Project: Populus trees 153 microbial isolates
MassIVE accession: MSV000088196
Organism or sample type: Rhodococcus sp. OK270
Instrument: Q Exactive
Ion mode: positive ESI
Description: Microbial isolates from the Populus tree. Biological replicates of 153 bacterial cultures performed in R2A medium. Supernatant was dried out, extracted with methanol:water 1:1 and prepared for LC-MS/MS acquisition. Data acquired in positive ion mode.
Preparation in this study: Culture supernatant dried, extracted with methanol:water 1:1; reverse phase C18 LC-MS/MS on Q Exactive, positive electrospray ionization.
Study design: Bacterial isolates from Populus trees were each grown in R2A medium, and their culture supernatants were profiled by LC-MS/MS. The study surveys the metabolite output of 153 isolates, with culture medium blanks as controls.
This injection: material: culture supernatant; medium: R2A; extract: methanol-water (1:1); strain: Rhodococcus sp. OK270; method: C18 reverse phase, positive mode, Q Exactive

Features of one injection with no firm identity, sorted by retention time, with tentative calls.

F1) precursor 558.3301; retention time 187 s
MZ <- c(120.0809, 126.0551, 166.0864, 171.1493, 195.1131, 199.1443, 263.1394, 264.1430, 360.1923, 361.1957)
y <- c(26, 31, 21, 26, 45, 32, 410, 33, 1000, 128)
ion <- c(NA, NA, NA, NA, "C10H15N2O2+", NA, "C14H19N2O3+", NA, "C19H26N3O4+", NA)
Result: [M+H]+ of C29H43N5O6; probably CC(C)C(N)C(=O)NC(C(=O)N1CCCC1C(=O)N1CCCC1C(=O)NC(Cc1ccccc1)C(=O)O)C(C)C or a near isomer.
Candidates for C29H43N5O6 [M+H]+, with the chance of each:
78% CC(C)C(N)C(=O)NC(C(=O)N1CCCC1C(=O)N1CCCC1C(=O)NC(Cc1ccccc1)C(=O)O)C(C)C
22% none of these

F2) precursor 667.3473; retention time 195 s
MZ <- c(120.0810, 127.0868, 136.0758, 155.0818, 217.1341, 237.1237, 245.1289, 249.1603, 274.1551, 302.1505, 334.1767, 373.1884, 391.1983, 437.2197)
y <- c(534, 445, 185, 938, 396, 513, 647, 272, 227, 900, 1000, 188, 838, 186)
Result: Possibly a dimer of the ion at 334.1767. By mass alone: 155.0818 C7H11N2O2+, 136.0758 C8H10NO+, 127.0868 C6H11N2O+. Commonly read as 136.0758 (tyrosine immonium), though other structures fit.

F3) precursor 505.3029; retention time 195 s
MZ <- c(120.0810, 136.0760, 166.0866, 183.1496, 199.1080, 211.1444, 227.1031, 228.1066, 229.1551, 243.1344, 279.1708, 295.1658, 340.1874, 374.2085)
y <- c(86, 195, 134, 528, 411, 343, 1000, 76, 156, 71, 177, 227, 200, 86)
ion <- c(NA, "C8H10NO+", "C9H12NO2+", "C10H19N2O+", "C9H15N2O3+", "C11H19N2O2+", "C10H15N2O4+", NA, "C11H21N2O3+", "C11H19N2O4+", "C15H23N2O3+", "C15H23N2O4+", "C16H26N3O5+", "C20H28N3O4+")
Result: C26H41N4O6+; most likely C26H40N4O6 as [M+H]+. No structure assigned.
